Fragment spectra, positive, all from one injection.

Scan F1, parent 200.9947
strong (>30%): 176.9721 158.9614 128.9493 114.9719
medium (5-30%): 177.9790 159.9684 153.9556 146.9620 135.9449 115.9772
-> Likely inorganic or metal-containing ion. Observed at 893 s.

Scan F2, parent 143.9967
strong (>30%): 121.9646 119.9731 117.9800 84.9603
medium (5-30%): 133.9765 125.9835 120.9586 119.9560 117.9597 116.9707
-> Likely inorganic or metal-containing ion. Observed at 882 s.

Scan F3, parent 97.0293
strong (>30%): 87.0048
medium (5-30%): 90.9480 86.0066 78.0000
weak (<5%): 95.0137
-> Ion formula probably C5H5O2+. A better scan would help confirm this. Some main peaks are unassigned, so the spectrum may be mixed. Observed at 899 s.

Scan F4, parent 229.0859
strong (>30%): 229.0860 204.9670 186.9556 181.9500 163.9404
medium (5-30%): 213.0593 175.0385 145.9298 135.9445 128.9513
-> Ion C14H13O3+, likely [M+H]+ of C14H12O3; structure open. Some main peaks are unassigned, so the spectrum may be mixed. Observed at 894 s.

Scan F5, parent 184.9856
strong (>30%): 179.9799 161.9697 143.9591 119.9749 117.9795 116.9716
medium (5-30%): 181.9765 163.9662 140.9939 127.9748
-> Likely inorganic or metal-containing ion. Observed at 881 s.

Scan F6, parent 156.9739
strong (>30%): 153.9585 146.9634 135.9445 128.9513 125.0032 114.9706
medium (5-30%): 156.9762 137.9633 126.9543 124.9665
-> Likely inorganic or metal-containing ion. Observed at 896 s.

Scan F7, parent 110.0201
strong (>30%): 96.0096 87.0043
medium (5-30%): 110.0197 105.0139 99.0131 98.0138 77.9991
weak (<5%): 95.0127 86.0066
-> Probably not a sample metabolite as such: magnesium adduct ion, MgC2H7O2Na+. A better scan would help confirm this. Observed at 888 s.

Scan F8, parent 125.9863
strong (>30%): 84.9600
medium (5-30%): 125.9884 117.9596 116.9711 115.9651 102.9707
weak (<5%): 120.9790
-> Likely inorganic or metal-containing ion. Observed at 882 s.

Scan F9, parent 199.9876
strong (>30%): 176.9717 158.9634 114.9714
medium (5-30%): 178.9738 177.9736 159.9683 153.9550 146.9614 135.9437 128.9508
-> Likely inorganic or metal-containing ion. Observed at 895 s.

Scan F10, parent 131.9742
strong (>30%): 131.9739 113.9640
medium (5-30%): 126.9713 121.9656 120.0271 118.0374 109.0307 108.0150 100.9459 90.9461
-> Probably not a sample metabolite as such: iron adduct ion, FeC2H6NO2+. A better scan would help confirm this. Observed at 887 s.

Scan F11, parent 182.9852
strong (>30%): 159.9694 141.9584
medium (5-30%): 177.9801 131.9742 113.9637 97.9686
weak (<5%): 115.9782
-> Likely inorganic or metal-containing ion. Observed at 886 s.

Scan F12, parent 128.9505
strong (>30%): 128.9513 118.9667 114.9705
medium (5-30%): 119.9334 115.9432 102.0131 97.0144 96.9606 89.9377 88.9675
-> Ion formula probably C2H3Cl2O2+. A better scan would help confirm this. Some main peaks are unassigned, so the spectrum may be mixed. Observed at 896 s.

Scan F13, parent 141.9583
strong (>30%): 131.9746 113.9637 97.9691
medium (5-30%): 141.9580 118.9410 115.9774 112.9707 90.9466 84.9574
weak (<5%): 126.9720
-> Likely inorganic or metal-containing ion. Observed at 885 s.

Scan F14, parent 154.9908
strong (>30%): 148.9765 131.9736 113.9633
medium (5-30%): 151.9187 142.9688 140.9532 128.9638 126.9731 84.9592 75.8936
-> Likely inorganic or metal-containing ion. A better scan would help confirm this. Observed at 895 s.

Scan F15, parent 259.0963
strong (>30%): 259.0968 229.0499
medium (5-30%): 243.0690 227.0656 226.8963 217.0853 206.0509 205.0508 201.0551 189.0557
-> Ion C15H15O4+, likely [M+H]+ of C15H14O4; structure open. Observed at 893 s.
Ranked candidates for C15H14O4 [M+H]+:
- 5-Methoxyseselin, COc1cc2c(c3oc(=O)ccc13)C=CC(C)(C)O2 0.10
- Alloxanthoxyletin, COc1cc2oc(=O)ccc2c2c1C=CC(C)(C)O2 0.09
- Xanthoxyletin, COc1c2c(cc3oc(=O)ccc13)OC(C)(C)C=C2 0.05
- something else 0.76
Peak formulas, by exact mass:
- 259.0968: C15H15O4+ (precursor)
- 229.0499: C13H9O4+
- 217.0853: C13H13O3+
- 205.0508: C11H9O4+
- 201.0551: C12H9O3+
- 189.0557: C11H9O3+

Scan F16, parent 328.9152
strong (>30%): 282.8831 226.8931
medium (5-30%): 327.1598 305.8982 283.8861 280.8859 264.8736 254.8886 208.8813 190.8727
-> Likely inorganic or metal-containing ion. Observed at 893 s.

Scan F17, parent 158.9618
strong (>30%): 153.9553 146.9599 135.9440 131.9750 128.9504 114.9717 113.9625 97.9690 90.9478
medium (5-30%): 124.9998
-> Likely inorganic or metal-containing ion. Observed at 901 s.

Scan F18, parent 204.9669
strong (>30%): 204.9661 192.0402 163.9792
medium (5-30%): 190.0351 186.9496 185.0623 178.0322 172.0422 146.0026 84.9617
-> Unassigned. Observed at 889 s.

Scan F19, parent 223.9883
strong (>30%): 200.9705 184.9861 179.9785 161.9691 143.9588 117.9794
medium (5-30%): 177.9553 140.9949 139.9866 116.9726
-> Likely inorganic or metal-containing ion. Observed at 879 s.

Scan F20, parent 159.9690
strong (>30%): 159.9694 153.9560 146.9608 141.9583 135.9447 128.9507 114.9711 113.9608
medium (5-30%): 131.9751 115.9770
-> Likely inorganic or metal-containing ion. Observed at 896 s.

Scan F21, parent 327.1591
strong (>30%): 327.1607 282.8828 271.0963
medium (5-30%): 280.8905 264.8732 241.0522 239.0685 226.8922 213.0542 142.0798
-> Ion formula probably C20H23O4+. Observed at 897 s.

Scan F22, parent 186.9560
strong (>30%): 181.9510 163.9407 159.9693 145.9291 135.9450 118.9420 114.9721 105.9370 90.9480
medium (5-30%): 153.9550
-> Likely inorganic or metal-containing ion. Observed at 898 s.

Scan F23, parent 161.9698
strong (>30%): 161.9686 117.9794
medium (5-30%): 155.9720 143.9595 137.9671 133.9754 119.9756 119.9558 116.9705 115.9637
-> Likely inorganic or metal-containing ion. Observed at 880 s.

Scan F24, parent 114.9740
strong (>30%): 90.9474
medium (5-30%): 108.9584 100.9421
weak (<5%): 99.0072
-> Likely inorganic or metal-containing ion. Observed at 902 s.

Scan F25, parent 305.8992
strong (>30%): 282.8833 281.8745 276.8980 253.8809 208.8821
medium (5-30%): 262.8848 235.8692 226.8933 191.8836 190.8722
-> Likely inorganic or metal-containing ion. A better scan would help confirm this. Observed at 891 s.

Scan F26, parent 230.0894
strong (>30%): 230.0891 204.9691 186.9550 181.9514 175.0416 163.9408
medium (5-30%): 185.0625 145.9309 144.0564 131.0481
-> Ion formula probably C14H13O3+. What was isolated is the M+1 isotope of that ion. Observed at 899 s.

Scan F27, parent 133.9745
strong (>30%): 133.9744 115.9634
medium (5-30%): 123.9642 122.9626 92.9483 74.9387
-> Likely inorganic or metal-containing ion. Observed at 880 s.

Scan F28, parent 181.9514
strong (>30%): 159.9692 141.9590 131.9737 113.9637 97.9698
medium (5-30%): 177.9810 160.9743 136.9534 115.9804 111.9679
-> Likely inorganic or metal-containing ion. Observed at 901 s.

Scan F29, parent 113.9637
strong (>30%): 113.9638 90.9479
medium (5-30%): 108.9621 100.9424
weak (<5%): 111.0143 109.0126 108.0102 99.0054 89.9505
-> Likely inorganic or metal-containing ion. Observed at 884 s.

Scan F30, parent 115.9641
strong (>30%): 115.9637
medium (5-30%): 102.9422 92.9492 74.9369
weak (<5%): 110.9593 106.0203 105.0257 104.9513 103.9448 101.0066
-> Likely inorganic or metal-containing ion. Observed at 881 s.

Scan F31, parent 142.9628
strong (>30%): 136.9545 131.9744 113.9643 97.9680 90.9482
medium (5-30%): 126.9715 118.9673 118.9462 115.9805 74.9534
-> Likely inorganic or metal-containing ion. Observed at 900 s.

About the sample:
Source: Citrus sinensis
MS platform: maXis 4G
Preparation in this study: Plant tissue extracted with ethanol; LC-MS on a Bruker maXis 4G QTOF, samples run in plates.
Material: Roots
Health: Sick
Hlb disease rating: 3
Strain: Hamlin
Genotype: rootstock: Swingle
Dataset: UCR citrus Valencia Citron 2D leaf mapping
